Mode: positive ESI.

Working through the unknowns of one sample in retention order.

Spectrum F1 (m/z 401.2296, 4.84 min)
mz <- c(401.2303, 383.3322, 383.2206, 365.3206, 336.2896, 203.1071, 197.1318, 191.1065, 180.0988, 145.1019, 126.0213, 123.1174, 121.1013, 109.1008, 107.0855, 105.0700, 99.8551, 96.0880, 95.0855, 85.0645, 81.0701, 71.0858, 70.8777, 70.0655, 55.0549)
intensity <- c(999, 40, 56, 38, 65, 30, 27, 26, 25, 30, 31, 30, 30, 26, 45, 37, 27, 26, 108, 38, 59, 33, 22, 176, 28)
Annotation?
Mass differences fit H2O to 383.2206. Low-mass fragments fit 145.1019 C11H13+, 123.1174 C9H15+, 121.1013 C9H13+, 109.1008 C8H13+, 107.0855 C8H11+, 105.0700 C8H9+, 95.0855 C7H11+, 81.0701 C6H9+, 71.0858 C5H11+, 70.0655 C4H8N+, 55.0549 C4H7+. Commonly read as 70.0655 (proline immonium), though other structures fit.

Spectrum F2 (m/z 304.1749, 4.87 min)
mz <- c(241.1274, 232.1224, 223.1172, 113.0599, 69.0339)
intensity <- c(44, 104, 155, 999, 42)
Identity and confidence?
[M+NH4]+ of C14H22O6, probably C=C(C)C(=O)OCCOCCOCCOC(=O)C(=C)C. (p = 0.71).
Chance of each structure for C14H22O6 [M+NH4]+: C=C(C)C(=O)OCCOCCOCCOC(=O)C(=C)C 0.71 | other 0.29
Peak assignments: 223.1172 C9H19O6+ loss of C5H7N | 113.0599 C6H9O2+ from *CCOC(=O)C(=C)C | 69.0339 C4H5O+ from *C(=O)C(=C)C

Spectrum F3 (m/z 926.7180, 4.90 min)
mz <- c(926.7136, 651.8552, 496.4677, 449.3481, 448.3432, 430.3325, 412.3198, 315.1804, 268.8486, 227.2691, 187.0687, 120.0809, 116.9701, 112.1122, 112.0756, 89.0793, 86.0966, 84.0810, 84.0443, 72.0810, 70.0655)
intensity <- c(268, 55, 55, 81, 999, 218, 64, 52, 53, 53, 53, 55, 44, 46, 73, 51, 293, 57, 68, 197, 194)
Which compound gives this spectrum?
Low-mass fragments fit 120.0809 C8H10N+, 86.0966 C5H12N+, 84.0810 C5H10N+, 84.0443 C4H6NO+, 72.0810 C4H10N+, 70.0655 C4H8N+. Commonly read as 86.0966 (leucine or isoleucine immonium), 70.0655 (proline immonium), though other structures fit.

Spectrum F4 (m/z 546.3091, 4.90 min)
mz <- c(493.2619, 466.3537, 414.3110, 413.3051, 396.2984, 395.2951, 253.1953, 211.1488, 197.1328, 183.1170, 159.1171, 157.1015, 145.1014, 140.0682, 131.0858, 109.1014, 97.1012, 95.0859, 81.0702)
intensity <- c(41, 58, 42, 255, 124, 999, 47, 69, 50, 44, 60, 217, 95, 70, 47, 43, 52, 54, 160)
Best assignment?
Likely formula C27H44O8S ([M+NH4]+, ion C27H48NO8S+).

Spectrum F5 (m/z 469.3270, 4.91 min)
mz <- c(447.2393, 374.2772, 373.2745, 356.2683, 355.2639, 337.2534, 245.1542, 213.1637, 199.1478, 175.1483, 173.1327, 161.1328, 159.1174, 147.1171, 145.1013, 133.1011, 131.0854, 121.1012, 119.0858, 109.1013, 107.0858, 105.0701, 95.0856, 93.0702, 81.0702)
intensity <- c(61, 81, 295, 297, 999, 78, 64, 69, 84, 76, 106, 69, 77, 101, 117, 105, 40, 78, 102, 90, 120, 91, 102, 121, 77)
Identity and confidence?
Likely formula C25H41NO6 ([M+NH4]+, ion C25H45N2O6+). (p = 0.83).
Chance of each structure for C25H41NO6 [M+NH4]+: CC(CCC(=O)O)C1CCC2C3C(O)CC4CC(OC(N)=O)CCC4(C)C3CC(O)C12C (in silico) 0.22 | other 0.78
Peak assignments: 373.2745 C24H37O3+ loss of CH8N2O3 | 355.2639 C24H35O2+ | 337.2534 C24H33O+ | 245.1542 C16H21O2+ | 213.1637 C16H21+ | 199.1478 C15H19+ | 175.1483 C13H19+ | 173.1327 C13H17+ | 161.1328 C12H17+ | 159.1174 C12H15+ | 147.1171 C11H15+ | 145.1013 C11H13+ | 133.1011 C10H13+ | 131.0854 C10H11+ | 121.1012 C9H13+ | 119.0858 C9H11+ | 109.1013 C8H13+ | 107.0858 C8H11+ | 105.0701 C8H9+ | 95.0856 C7H11+ | 93.0702 C7H9+ | 81.0702 C6H9+

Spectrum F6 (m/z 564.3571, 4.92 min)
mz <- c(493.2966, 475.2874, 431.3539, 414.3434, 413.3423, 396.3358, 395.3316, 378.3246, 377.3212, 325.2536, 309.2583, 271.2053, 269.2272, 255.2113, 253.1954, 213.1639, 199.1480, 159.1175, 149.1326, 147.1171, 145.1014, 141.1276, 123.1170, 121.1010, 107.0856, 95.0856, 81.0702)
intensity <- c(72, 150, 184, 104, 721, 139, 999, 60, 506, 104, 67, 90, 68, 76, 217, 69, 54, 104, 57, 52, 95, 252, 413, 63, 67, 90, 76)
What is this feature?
Likely formula C28H50O8S ([M+NH4]+, ion C28H54NO8S+).

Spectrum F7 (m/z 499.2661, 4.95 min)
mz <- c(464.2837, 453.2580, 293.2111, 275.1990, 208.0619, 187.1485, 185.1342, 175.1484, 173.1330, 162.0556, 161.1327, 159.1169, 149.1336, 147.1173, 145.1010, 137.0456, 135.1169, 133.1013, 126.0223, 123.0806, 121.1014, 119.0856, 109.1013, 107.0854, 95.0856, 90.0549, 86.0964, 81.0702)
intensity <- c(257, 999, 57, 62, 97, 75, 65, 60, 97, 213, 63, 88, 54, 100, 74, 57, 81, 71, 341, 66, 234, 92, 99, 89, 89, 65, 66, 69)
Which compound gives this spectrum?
Ranked ion formulas (unconfirmed): C24H39N2O9+ 0.67. If C24H39N2O9+: fragments: 453.2580 C23H37N2O7+, 293.2111 C18H29O3+, 208.0619 C10H10NO4+, 187.1485 C14H19+, 175.1484 C13H19+, 173.1330 C13H17+, 162.0556 C9H8NO2+, 161.1327 C12H17+, 159.1169 C12H15+, 149.1336 C11H17+, 147.1173 C11H15+, 145.1010 C11H13+, 137.0456 C4H9O5+, 135.1169 C10H15+, 133.1013 C10H13+, 123.0806 C8H11O+, 121.1014 C9H13+, 119.0856 C9H11+, 109.1013 C8H13+, 107.0854 C8H11+, 95.0856 C7H11+, 90.0549 C3H8NO2+, 86.0964 C5H12N+, 81.0702 C6H9+.

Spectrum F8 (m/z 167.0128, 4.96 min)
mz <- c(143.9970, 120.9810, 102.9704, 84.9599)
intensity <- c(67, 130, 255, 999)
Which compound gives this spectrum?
Likely inorganic or metal-containing ion. (p = 0.80)
